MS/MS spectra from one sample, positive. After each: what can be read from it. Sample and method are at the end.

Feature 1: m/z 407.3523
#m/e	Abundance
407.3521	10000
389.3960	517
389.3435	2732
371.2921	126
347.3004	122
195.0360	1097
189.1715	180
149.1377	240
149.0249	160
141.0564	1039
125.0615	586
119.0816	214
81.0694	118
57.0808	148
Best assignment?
Best ion formula, uncertain: C26H47O3+. Retention 4.7 min.

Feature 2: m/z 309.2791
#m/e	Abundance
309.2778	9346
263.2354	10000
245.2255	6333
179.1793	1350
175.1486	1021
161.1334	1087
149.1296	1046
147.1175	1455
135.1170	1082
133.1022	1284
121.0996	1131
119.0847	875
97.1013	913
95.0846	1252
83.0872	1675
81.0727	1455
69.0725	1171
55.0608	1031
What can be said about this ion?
Composition C20H37O2+; not identified further. This scan alone may not settle the call. Retention 4.6 min.

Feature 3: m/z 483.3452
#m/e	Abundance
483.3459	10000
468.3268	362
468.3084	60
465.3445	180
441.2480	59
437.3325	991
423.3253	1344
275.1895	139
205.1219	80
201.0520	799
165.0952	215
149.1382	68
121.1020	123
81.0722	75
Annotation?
Likely formula C29H48O4 ([M+Na]+, ion C29H48NaO4+). Another ion of the same compound would help confirm this. (p = 0.78). Retention 4.4 min.
Peak formulas, by exact mass: 121.1020 = C9H13+ | 201.0520 = C10H10NaO3+ | 205.1219 = C13H17O2+ | 483.3459 = precursor

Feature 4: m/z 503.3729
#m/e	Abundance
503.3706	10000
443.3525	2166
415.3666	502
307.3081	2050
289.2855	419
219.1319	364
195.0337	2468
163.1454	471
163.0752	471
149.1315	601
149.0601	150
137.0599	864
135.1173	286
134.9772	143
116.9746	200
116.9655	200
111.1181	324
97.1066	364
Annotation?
Best ion formula, uncertain: C31H51O5+. This scan alone may not settle the call. Retention 4.6 min.

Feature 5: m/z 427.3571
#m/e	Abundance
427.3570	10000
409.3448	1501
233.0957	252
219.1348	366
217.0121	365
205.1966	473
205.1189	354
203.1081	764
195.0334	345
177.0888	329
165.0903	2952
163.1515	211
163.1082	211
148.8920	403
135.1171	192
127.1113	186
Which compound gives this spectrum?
Likely formula C29H46O2 ([M+H]+, ion C29H47O2+). (p = 0.87). Retention 4.0 min.
Possible structures for C29H46O2 [M+H]+ (probability): CC(C)=CCCC(C)=CCCC(C)CCCC1(C)CCc2c(C)c(O)c(C)c(C)c2O1, p=0.28 | Cc1c(C)c2c(c(C)c1O)CCC(C)(CCCC(C)CC=CC(C)C=CCC(C)C)O2, p=0.17 | CC(C)=CCCC(C)CCCC(C)=CCCC1(C)CCc2c(C)c(O)c(C)c(C)c2O1 (in silico), p=0.03 | not listed, p=0.52
Peak formulas, by exact mass: 127.1113 = C8H15O+ | 135.1171 = C10H15+ | 165.0903 = C10H13O2+ | 409.3448 = C29H45O+ | 427.3570 = precursor

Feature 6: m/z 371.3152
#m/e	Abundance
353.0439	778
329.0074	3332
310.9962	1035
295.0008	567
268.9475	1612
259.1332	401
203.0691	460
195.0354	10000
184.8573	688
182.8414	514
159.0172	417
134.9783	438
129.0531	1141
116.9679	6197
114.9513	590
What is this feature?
Composition C22H43O4+; not identified further. This scan alone may not settle the call. Some main peaks are unassigned, so the spectrum may be mixed. Retention 4.2 min.

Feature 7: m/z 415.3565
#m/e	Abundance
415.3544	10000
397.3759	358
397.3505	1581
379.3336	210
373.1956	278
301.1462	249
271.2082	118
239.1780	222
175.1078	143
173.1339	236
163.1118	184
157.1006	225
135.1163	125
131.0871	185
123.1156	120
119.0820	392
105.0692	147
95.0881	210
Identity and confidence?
By mass alone: 157.1006 C12H13+, 135.1163 C10H15+, 105.0692 C8H9+. Retention 4.0 min.

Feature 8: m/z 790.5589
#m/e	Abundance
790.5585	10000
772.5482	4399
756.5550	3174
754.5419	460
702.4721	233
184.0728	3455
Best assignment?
Best ion formula, uncertain: C42H81NO10P+. (p = 0.69). Retention 4.3 min.
Peak formulas, by exact mass: 184.0728 = C5H15NO4P+ | 702.4721 = C37H69NO9P+ | 754.5419 = C42H77NO8P+ | 772.5482 = C42H79NO9P+ | 790.5585 = precursor

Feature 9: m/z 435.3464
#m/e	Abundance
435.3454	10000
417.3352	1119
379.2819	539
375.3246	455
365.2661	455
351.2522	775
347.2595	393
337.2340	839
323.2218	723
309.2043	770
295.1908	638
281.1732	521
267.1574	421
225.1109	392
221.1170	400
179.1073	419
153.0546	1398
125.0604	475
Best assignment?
Best ion formula, uncertain: C27H47O4+. (p = 0.70). Retention 4.5 min.
Peak formulas, by exact mass: 125.0604 = C7H9O2+ | 153.0546 = C8H9O3+ | 179.1073 = C11H15O2+ | 221.1170 = C13H17O3+ | 295.1908 = C17H27O4+ | 323.2218 = C19H31O4+ | 347.2595 = C22H35O3+ | 351.2522 = C21H35O4+ | 375.3246 = C25H43O2+ | 417.3352 = C27H45O3+ | 435.3454 = precursor

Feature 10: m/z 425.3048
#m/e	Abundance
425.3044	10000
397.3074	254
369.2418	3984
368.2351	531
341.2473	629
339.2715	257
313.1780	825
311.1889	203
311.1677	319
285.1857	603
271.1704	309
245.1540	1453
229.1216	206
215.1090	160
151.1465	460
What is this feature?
Best ion formula, uncertain: C28H41O3+. (p = 0.87). Retention 4.2 min.
Peak formulas, by exact mass: 229.1216 = C15H17O2+ | 245.1540 = C16H21O2+ | 271.1704 = C18H23O2+ | 285.1857 = C19H25O2+ | 341.2473 = C23H33O2+ | 368.2351 = C24H32O3+• | 369.2418 = C24H33O3+ | 425.3044 = precursor

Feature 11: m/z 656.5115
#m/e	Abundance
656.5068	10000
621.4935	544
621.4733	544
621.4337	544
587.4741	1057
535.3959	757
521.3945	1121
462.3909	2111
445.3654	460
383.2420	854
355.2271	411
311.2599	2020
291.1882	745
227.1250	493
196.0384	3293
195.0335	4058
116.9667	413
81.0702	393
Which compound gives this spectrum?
Neutral losses: H2O + NH3 to 621.4733. By mass alone: 81.0702 C6H9+. Retention 4.4 min.

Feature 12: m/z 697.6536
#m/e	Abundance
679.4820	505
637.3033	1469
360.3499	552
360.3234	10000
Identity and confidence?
Best ion formula, uncertain: C44H86N2NaO2+. This scan alone may not settle the call. (p = 0.77). Retention 4.5 min.
Peak formulas, by exact mass: 360.3234 = C22H43NNaO+

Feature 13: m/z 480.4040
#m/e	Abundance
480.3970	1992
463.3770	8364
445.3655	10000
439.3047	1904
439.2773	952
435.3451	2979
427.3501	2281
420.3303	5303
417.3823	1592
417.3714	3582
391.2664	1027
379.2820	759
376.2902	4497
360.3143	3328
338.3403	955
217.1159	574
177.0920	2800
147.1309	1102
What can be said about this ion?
Best ion formula, uncertain: C29H54NO4+. Another ion of the same compound would help confirm this. Retention 4.5 min.

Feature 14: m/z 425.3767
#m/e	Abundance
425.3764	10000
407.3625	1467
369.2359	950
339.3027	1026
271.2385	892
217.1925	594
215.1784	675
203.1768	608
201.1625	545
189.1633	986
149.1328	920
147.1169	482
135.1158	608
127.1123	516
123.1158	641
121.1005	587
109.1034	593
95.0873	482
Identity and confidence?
Composition C30H49O+; not identified further. Retention 4.4 min.

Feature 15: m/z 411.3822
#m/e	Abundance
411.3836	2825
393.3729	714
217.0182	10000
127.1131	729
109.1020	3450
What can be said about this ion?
Best ion formula, uncertain: C26H51O3+. Retention 4.5 min.

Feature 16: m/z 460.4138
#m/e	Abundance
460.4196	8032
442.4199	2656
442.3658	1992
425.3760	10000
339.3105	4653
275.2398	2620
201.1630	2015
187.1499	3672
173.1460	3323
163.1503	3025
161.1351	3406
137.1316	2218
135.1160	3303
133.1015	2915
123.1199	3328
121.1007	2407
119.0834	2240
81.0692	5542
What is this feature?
Neutral losses: H2O + NH3 to 425.3760. By mass alone: 133.1015 C10H13+, 121.1007 C9H13+, 81.0692 C6H9+. Retention 4.4 min.

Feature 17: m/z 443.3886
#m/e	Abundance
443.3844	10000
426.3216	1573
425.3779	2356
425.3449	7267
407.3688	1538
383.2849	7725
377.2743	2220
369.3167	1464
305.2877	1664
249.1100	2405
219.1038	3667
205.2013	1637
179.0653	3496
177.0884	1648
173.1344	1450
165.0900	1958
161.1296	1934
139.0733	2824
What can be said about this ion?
Best ion formula, uncertain: C30H51O2+. Retention 4.3 min.

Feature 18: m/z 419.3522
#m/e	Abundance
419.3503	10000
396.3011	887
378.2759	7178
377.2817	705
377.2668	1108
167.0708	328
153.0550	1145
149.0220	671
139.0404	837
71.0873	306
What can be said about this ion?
Best ion formula, uncertain: C27H47O3+. This scan alone may not settle the call. Retention 4.3 min.

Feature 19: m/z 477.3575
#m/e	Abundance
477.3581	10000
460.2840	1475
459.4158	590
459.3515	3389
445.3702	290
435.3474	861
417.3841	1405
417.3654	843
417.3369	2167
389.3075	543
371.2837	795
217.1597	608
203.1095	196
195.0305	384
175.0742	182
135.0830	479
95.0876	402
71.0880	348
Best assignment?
Neutral losses: C2H2O to 435.3474, C2H4O2 to 417.3369. Retention 4.0 min.

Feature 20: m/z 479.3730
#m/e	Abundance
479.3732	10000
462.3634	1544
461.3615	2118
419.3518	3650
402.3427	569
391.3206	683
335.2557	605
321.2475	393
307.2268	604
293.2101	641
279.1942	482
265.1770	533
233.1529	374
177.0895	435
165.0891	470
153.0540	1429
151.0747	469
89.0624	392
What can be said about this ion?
Likely formula C29H50O5 ([M+H]+, ion C29H51O5+). (p = 0.82). Retention 4.2 min.
Peak formulas, by exact mass: 151.0747 = C9H11O2+ | 153.0540 = C8H9O3+ | 233.1529 = C15H21O2+ | 293.2101 = C18H29O3+ | 307.2268 = C19H31O3+ | 391.3206 = C25H43O3+ | 419.3518 = C27H47O3+ | 461.3615 = C29H49O4+ | 479.3732 = precursor

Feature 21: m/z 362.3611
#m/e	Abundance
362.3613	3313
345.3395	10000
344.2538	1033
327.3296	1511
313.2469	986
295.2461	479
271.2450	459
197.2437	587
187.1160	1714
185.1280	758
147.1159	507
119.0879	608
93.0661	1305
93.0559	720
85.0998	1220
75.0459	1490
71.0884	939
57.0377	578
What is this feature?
Best ion formula, uncertain: C21H48NO3+. This scan alone may not settle the call. Retention 4.3 min.

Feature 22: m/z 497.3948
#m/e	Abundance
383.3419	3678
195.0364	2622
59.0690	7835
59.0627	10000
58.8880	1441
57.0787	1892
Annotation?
Best ion formula, uncertain: C28H53N2O5+. Another ion of the same compound would help confirm this. Retention 4.0 min.

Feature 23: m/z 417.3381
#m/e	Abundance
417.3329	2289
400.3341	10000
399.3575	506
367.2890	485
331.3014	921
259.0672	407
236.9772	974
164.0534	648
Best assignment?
Best ion formula, uncertain: C27H45O3+. This scan alone may not settle the call. (p = 0.70). Retention 4.2 min.
Possible structures for C27H44O3 [M+H]+ (probability): Secalciferol, C=C1CCC(O)CC1=CC=C1CCCC2(C)C1CCC2C(C)CCC(O)C(C)(C)O, p=0.25 | Tacalcitol, C=C1C(=CC=C2CCCC3(C)C2CCC3C(C)CCC(O)C(C)C)CC(O)CC1O, p=0.07 | Paricalcitol, CC(C=CC(C)C(C)(C)O)C1CCC2C(=CC=C3CC(O)CC(O)C3)CCCC21C, p=0.04 | C=C1CCC(O)CC1=CC=C1CCCC2(C)C1CCC2C(C)CCCC(C)C(O)O, p=0.03 | not listed, p=0.61
Peak formulas, by exact mass: 331.3014 = C23H39O+ | 400.3341 = C27H44O2+• | 417.3329 = precursor

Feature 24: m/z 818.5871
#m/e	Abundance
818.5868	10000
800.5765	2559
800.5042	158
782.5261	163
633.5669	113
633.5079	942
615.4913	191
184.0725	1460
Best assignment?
Likely formula C44H84NO10P ([M+H]+, ion C44H85NO10P+). Class: Glycerophospholipids. This scan alone may not settle the call. (p = 0.74). Retention 4.2 min.
Peak formulas, by exact mass: 184.0725 = C5H15NO4P+ | 633.5079 = C39H69O6+ | 633.5669 = C37H77O7+ | 800.5765 = C44H83NO9P+ | 818.5868 = precursor

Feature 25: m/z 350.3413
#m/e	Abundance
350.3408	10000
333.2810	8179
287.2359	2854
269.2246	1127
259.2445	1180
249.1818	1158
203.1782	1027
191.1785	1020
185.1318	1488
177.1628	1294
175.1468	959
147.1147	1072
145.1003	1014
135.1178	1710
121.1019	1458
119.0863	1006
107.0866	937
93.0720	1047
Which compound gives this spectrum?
By mass alone: 135.1178 C10H15+, 121.1019 C9H13+, 119.0863 C9H11+. Retention 4.4 min.

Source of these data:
Source given for the study: Homo sapiens/Rattus norvegicus
This injection: method: QTOF positive mode
Project: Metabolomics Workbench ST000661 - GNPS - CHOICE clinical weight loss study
Keywords: Metabolomics Workbench, ST000661, MS analysis
MassIVE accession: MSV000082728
